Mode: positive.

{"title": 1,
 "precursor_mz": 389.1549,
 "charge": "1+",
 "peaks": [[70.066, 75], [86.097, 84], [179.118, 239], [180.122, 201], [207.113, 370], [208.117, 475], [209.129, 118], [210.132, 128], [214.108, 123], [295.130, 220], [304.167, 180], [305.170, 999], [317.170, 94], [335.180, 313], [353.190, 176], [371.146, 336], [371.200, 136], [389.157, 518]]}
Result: Neutral losses: H2O to 371.146. Fragments with one fitting formula: 86.097 C5H12N+, 70.066 C4H8N+. Observed at 5.0 min.

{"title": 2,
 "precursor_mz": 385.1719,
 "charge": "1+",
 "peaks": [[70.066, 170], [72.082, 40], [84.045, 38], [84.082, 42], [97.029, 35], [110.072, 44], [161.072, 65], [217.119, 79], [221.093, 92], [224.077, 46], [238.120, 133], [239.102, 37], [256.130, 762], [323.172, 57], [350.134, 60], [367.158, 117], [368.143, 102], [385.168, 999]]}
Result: Neutral losses: C5H7NO3 to 256.130. Tentative formulas, best first: C16H25N4O7+, score 0.54. Top candidate: [M+H]+ of C16H24N4O7. If C16H25N4O7+: main product ions: 323.172 C15H23N4O4+, 256.130 C11H18N3O4+, 238.120 C11H16N3O3+, 224.077 C7H14NO7+, 221.093 C11H13N2O3+, 217.119 C9H17N2O4+, 161.072 C9H9N2O+, 110.072 C5H8N3+, 97.029 C5H5O2+, 84.082 C5H10N+, 84.045 C4H6NO+, 72.082 C4H10N+, 70.066 C4H8N+. Observed at 5.0 min.

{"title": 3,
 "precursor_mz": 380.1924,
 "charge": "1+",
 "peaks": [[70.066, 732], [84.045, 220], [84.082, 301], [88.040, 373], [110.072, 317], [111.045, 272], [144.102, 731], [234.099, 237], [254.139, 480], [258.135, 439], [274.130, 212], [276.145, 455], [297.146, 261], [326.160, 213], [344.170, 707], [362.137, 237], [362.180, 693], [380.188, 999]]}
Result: Fragments with one fitting formula: 144.102 C7H14NO2+, 111.045 C6H7O2+, 110.072 C5H8N3+, 88.040 C3H6NO2+, 84.082 C5H10N+. Often a marker: 110.072 (histidine immonium), 84.082 (lysine or pipecolate immonium); isomers are possible. Observed at 5.0 min.

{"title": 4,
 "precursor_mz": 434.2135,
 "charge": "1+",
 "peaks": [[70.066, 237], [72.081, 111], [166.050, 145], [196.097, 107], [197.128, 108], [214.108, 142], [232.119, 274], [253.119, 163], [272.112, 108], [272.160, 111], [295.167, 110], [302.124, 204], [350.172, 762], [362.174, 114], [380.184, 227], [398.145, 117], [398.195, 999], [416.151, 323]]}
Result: Neutral losses: 2 H2O to 398.195, 3 H2O to 380.184. Fragments with one fitting formula: 72.081 C4H10N+, 70.066 C4H8N+. Often a marker: 70.066 (proline immonium); isomers are possible. Observed at 5.0 min.

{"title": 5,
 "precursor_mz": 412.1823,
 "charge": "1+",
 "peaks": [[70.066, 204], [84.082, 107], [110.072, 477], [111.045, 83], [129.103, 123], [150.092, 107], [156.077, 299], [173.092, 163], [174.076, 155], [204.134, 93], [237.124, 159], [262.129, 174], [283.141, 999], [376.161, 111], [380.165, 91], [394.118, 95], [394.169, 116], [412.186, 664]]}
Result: Likely formula C17H25N5O7 ([M+H]+, ion C17H26N5O7+). Estimated probability 0.72. Observed at 5.0 min.
Annotated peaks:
  70.066 C4H8N+
  84.082 C5H10N+
  110.072 C5H8N3+
  111.045 C6H7O2+
  129.103 C6H13N2O+
  150.092 C9H12NO+
  156.077 C6H10N3O2+
  173.092 C7H13N2O3+
  174.076 C7H12NO4+
  204.134 C8H18N3O3+
  237.124 C12H17N2O3+ (C5H9N3O4 lost)
  262.129 C11H20NO6+ (C6H6N4O lost)
  283.141 C12H19N4O4+ (C5H7NO3 lost)
  412.186 precursor

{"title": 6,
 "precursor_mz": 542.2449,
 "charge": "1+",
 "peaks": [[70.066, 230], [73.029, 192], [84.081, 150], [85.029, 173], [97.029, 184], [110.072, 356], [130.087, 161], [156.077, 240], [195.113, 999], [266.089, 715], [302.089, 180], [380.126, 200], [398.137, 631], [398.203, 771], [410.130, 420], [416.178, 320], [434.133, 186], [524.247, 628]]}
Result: Fragments with one fitting formula: 156.077 C6H10N3O2+, 130.087 C6H12NO2+, 110.072 C5H8N3+, 97.029 C5H5O2+, 85.029 C4H5O2+, 84.081 C5H10N+, 70.066 C4H8N+. Often a marker: 110.072 (histidine immonium), 84.081 (lysine or pipecolate immonium), 70.066 (proline immonium); isomers are possible. Observed at 5.0 min.

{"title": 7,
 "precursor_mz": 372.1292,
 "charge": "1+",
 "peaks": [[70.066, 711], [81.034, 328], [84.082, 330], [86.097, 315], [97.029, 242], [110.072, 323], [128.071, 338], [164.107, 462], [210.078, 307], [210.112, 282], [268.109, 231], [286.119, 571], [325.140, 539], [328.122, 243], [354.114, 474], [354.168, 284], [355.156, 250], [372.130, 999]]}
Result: Best ion formula, uncertain: C16H22NO9+. Estimated probability 0.63. Observed at 5.0 min.
Annotated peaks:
  70.066 C4H8N+
  81.034 C5H5O+
  84.082 C5H10N+
  86.097 C5H12N+
  97.029 C5H5O2+
  128.071 C6H10NO2+
  164.107 C10H14NO+
  210.078 C10H12NO4+ (C6H10O5 lost)
  372.130 precursor

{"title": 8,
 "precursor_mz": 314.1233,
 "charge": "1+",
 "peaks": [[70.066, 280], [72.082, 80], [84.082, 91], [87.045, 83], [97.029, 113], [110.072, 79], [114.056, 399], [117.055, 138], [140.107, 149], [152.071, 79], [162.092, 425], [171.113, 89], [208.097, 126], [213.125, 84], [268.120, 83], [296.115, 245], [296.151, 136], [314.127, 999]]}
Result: Neutral losses: H2O to 296.115, CH2O2 to 268.120, C6H10O5 to 152.071. Fragments with one fitting formula: 171.113 C8H15N2O2+, 152.071 C8H10NO2+, 140.107 C8H14NO+, 117.055 C5H9O3+, 114.056 C5H8NO2+, 110.072 C5H8N3+, 97.029 C5H5O2+, 87.045 C4H7O2+, 84.082 C5H10N+, 72.082 C4H10N+. Often a marker: 110.072 (histidine immonium), 84.082 (lysine or pipecolate immonium); isomers are possible. Observed at 5.0 min.

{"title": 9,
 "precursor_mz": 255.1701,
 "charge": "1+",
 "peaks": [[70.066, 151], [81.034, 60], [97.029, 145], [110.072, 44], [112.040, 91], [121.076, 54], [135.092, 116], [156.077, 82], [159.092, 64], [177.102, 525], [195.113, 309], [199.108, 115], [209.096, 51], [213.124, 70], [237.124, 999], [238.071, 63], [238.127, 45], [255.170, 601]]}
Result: Neutral losses: C4H8 to 199.108. Fragments with one fitting formula: 135.092 C8H11N2+, 121.076 C7H9N2+, 112.040 C5H6NO2+, 97.029 C5H5O2+, 81.034 C5H5O+, 70.066 C4H8N+. Often a marker: 70.066 (proline immonium); isomers are possible. Observed at 5.0 min.

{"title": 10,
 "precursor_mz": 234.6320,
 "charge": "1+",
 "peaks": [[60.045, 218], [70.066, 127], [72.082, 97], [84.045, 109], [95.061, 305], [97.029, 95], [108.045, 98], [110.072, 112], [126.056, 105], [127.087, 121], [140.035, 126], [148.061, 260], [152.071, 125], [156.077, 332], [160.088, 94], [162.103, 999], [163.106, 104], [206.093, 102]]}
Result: No confident match or formula. Observed at 5.0 min.

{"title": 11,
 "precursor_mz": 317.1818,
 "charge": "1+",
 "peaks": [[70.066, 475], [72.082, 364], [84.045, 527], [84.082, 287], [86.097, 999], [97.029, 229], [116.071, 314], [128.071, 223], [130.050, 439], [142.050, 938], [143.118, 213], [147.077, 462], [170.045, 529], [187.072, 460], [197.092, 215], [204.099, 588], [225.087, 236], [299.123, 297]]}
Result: Best ion formula, uncertain: C13H25N4O5+. The call may need more than this one scan. Estimated probability 0.67. Observed at 5.0 min.
Chance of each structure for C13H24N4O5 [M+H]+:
  Gly-Leu-Gln, CC(C)CC(NC(=O)CN)C(=O)NC(CCC(N)=O)C(=O)O, p=11%
  Gly-Ile-Gln, CCC(C)C(NC(=O)CN)C(=O)NC(CCC(N)=O)C(=O)O, p=8%
  not listed, p=81%
Annotated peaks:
  70.066 C4H8N+
  72.082 C4H10N+
  84.045 C4H6NO+
  84.082 C5H10N+
  86.097 C5H12N+
  97.029 C5H5O2+
  116.071 C5H10NO2+
  128.071 C6H10NO2+ (C7H15N3O3 lost)
  130.050 C5H8NO3+ (C8H17N3O2 lost)
  142.050 C6H8NO3+ (C7H17N3O2 lost)
  143.118 C7H15N2O+ (C6H10N2O4 lost)
  147.077 C5H11N2O3+ (C8H14N2O2 lost)
  170.045 C7H8NO4+ (C6H17N3O lost)
  187.072 C7H11N2O4+ (C6H14N2O lost)
  197.092 C9H13N2O3+ (C4H12N2O2 lost)
  204.099 C7H14N3O4+ (C6H11NO lost)
  225.087 C10H13N2O4+ (C3H12N2O lost)

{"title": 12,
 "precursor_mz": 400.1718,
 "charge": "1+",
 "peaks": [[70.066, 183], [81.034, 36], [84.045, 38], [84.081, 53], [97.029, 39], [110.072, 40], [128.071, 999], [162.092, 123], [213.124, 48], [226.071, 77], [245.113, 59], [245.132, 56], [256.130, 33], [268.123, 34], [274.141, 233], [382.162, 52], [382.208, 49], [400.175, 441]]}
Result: Best ion formula, uncertain: C17H26N3O8+. Estimated probability 0.56. Observed at 5.0 min.
Annotated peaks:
  70.066 C4H8N+
  84.081 C5H10N+
  128.071 C6H10NO2+
  162.092 C10H12NO+
  213.124 C10H17N2O3+ (C7H9NO5 lost)
  226.071 C10H12NO5+ (C7H14N2O3 lost)
  274.141 C11H20N3O5+ (C6H6O3 lost)
  382.162 C17H24N3O7+ (H2O lost)
  400.175 precursor

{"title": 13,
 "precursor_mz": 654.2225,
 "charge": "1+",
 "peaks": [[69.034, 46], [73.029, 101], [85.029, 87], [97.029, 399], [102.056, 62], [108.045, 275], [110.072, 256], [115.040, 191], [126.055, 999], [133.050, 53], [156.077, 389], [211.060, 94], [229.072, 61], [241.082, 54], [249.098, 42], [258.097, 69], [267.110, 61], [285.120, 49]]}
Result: Fragments with one fitting formula: 156.077 C6H10N3O2+, 133.050 C5H9O4+, 126.055 C6H8NO2+, 115.040 C5H7O3+, 110.072 C5H8N3+, 108.045 C6H6NO+, 102.056 C4H8NO2+, 97.029 C5H5O2+, 85.029 C4H5O2+, 73.029 C3H5O2+. Often a marker: 110.072 (histidine immonium); isomers are possible. Observed at 5.0 min.

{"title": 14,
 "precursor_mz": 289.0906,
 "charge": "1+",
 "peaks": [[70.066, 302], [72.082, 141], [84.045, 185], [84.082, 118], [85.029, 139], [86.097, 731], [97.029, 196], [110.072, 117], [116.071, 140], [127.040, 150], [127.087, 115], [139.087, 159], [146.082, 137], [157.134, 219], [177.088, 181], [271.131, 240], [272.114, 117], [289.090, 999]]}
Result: Neutral losses: C6H10O5 to 127.040. Fragments with one fitting formula: 146.082 C6H12NO3+, 139.087 C7H11N2O+, 127.087 C6H11N2O+, 127.040 C6H7O3+, 116.071 C5H10NO2+, 110.072 C5H8N3+, 97.029 C5H5O2+, 86.097 C5H12N+, 85.029 C4H5O2+, 84.082 C5H10N+, 84.045 C4H6NO+, 72.082 C4H10N+, 70.066 C4H8N+. Often a marker: 110.072 (histidine immonium), 86.097 (leucine or isoleucine immonium), 84.082 (lysine or pipecolate immonium); isomers are possible. Observed at 5.0 min.

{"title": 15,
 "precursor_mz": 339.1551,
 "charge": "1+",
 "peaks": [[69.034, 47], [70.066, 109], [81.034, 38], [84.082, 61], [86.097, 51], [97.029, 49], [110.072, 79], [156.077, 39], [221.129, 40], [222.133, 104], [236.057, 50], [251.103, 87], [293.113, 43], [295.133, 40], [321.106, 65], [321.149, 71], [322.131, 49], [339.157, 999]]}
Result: Neutral losses: NH3 to 322.131. Fragments with one fitting formula: 156.077 C6H10N3O2+, 110.072 C5H8N3+, 97.029 C5H5O2+, 86.097 C5H12N+, 84.082 C5H10N+, 81.034 C5H5O+, 70.066 C4H8N+. Often a marker: 110.072 (histidine immonium), 86.097 (leucine or isoleucine immonium), 84.082 (lysine or pipecolate immonium); isomers are possible. Observed at 5.0 min.

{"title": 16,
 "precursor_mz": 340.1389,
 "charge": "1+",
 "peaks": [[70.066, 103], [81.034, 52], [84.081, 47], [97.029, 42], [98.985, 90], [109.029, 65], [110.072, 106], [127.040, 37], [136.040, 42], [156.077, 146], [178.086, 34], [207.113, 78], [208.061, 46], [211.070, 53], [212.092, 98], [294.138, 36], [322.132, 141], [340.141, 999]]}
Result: Best ion formula, uncertain: C16H22NO7+. Another ion of the same compound would help confirm this. Estimated probability 0.53. Observed at 5.0 min.
Annotated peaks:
  70.066 C4H8N+
  81.034 C5H5O+
  84.081 C5H10N+
  97.029 C5H5O2+
  109.029 C6H5O2+
  127.040 C6H7O3+
  136.040 C7H6NO2+
  178.086 C10H12NO2+ (C6H10O5 lost)
  208.061 C10H10NO4+ (C6H12O3 lost)
  212.092 C10H14NO4+ (C6H8O3 lost)
  340.141 precursor

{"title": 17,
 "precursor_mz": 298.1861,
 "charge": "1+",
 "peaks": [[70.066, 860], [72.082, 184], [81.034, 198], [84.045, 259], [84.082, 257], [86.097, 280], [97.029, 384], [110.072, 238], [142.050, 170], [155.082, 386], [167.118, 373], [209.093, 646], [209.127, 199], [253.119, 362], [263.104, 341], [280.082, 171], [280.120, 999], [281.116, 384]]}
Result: Best ion formula, uncertain: C12H28NO7+. The call may need more than this one scan. Observed at 5.0 min.

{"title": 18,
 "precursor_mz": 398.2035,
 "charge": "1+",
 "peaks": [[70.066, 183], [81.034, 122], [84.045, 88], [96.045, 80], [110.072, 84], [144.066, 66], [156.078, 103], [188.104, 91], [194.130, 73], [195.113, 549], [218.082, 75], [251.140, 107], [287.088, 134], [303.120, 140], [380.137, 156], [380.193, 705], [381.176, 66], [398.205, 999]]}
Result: Best ion formula, uncertain: C17H28N5O6+. The call may need more than this one scan. Estimated probability 0.70. Observed at 5.0 min.
Annotated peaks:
  70.066 C4H8N+
  81.034 C5H5O+
  84.045 C4H6NO+
  96.045 C5H6NO+
  110.072 C5H8N3+
  144.066 C6H10NO3+
  156.078 C6H10N3O2+
  188.104 C7H14N3O3+
  194.130 C10H16N3O+
  195.113 C10H15N2O2+
  218.082 C12H12NO3+ (C5H16N4O3 lost)
  251.140 C13H19N2O3+ (C4H9N3O3 lost)
  287.088 C9H13N5O6+•
  380.193 C17H26N5O5+ (H2O lost)
  398.205 precursor

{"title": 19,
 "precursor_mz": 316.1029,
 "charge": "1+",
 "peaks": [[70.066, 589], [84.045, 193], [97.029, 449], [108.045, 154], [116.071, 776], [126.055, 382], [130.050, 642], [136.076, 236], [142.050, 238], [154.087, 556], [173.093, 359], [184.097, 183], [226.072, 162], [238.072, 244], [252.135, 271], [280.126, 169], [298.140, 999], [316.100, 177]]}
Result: Best ion formula, uncertain: C13H18NO8+. Another ion of the same compound would help confirm this. Estimated probability 0.84. Observed at 5.0 min.
Annotated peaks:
  70.066 C4H8N+
  84.045 C4H6NO+
  97.029 C5H5O2+
  108.045 C6H6NO+
  116.071 C5H10NO2+
  126.055 C6H8NO2+ (C7H10O6 lost)
  130.050 C5H8NO3+ (C8H10O5 lost)
  136.076 C8H10NO+ (C5H8O7 lost)
  142.050 C6H8NO3+ (C7H10O5 lost)
  154.087 C8H12NO2+ (C5H6O6 lost)
  184.097 C9H14NO3+ (C4H4O5 lost)
  226.072 C10H12NO5+ (C3H6O3 lost)
  238.072 C11H12NO5+ (C2H6O3 lost)

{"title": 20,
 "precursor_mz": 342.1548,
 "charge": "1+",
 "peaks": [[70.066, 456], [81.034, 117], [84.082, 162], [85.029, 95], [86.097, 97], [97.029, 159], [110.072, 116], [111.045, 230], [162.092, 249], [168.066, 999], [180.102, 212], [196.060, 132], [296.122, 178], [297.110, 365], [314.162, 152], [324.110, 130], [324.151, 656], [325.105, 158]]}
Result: Neutral losses: CO to 314.162, C6H10O5 to 180.102, C6H12O6 to 162.092. Fragments with one fitting formula: 168.066 C8H10NO3+, 111.045 C6H7O2+, 110.072 C5H8N3+, 97.029 C5H5O2+, 86.097 C5H12N+, 84.082 C5H10N+, 81.034 C5H5O+, 70.066 C4H8N+. Often a marker: 84.082 (lysine or pipecolate immonium), 70.066 (proline immonium); isomers are possible. Observed at 5.0 min.

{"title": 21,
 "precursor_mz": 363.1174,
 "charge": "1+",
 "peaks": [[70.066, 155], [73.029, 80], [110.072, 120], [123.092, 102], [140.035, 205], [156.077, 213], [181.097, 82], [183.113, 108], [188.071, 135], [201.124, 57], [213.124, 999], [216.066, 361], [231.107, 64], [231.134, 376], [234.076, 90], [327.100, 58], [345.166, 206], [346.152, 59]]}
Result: Fragments with one fitting formula: 156.077 C6H10N3O2+, 140.035 C6H6NO3+, 123.092 C7H11N2+, 110.072 C5H8N3+. Tentative formulas, best first: C11H20N6O6P+, score 0.16. Observed at 5.0 min.

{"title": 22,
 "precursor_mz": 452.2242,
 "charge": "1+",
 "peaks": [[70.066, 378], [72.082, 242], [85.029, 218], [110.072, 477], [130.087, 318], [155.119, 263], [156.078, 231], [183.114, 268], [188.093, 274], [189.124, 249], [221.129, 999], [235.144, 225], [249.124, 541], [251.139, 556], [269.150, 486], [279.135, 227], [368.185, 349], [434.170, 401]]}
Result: Fragments with one fitting formula: 156.078 C6H10N3O2+, 155.119 C8H15N2O+, 130.087 C6H12NO2+, 110.072 C5H8N3+, 85.029 C4H5O2+, 72.082 C4H10N+. Often a marker: 110.072 (histidine immonium); isomers are possible. Observed at 5.0 min.

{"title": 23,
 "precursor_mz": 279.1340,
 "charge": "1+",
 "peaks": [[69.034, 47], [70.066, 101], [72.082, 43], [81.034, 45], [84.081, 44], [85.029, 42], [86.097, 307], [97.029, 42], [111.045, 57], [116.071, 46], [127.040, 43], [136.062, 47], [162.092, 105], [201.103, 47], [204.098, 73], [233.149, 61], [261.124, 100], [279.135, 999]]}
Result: Best ion formula, uncertain: C14H19N2O4+. This scan alone may not settle the call. Estimated probability 0.80. Observed at 5.0 min.
Annotated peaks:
  69.034 C4H5O+
  70.066 C4H8N+
  72.082 C4H10N+
  81.034 C5H5O+ (C9H14N2O3 lost)
  84.081 C5H10N+ (C9H9NO4 lost)
  85.029 C4H5O2+ (C10H14N2O2 lost)
  86.097 C5H12N+ (C9H7NO4 lost)
  97.029 C5H5O2+ (C9H14N2O2 lost)
  111.045 C6H7O2+ (C8H12N2O2 lost)
  116.071 C5H10NO2+ (C9H9NO2 lost)
  127.040 C6H7O3+ (C8H12N2O lost)
  162.092 C10H12NO+ (C4H7NO3 lost)
  201.103 C12H13N2O+ (C2H6O3 lost)
  261.124 C14H17N2O3+ (H2O lost)
  279.135 precursor

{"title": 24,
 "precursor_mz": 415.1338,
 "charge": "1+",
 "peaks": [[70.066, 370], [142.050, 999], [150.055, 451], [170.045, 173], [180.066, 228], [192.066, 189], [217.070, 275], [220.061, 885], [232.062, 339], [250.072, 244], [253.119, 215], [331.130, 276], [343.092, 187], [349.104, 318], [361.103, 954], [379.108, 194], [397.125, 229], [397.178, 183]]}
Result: Neutral losses: H2O to 397.125, 3 H2O to 361.103. Fragments with one fitting formula: 170.045 C7H8NO4+, 142.050 C6H8NO3+, 70.066 C4H8N+. Often a marker: 70.066 (proline immonium); isomers are possible. Observed at 5.0 min.

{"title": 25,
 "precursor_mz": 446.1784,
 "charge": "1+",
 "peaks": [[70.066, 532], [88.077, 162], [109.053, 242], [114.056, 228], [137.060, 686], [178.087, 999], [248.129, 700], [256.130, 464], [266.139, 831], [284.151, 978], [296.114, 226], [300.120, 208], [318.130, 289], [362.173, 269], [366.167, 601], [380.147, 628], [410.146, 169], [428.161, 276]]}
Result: Fragments with one fitting formula: 114.056 C5H8NO2+, 88.077 C4H10NO+, 70.066 C4H8N+. Often a marker: 70.066 (proline immonium); isomers are possible. Tentative formulas, best first: C21H29NNaO8+, score 0.26. Observed at 5.0 min.

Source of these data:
Source given for the study: cereal vinegar sediment (food)
Acquired on: Q Exactive HF-X
Run details: material: cereal vinegar sediment; method: positive mode, HSS T3, Q Exactive HF-X; extract: 80% methanol
Project: LC-MS raw data for cereal vinegar sediments
Keywords: cereal vinegar sediment, LC-MS
